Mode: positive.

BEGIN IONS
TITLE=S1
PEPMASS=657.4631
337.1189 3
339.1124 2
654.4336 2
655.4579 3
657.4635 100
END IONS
Tentative composition C34H66NaO10+. A better scan would help confirm this. Retention time: 8.5 min.

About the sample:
Organism or sample type: Homo sapiens
Acquired on: maXis
Preparation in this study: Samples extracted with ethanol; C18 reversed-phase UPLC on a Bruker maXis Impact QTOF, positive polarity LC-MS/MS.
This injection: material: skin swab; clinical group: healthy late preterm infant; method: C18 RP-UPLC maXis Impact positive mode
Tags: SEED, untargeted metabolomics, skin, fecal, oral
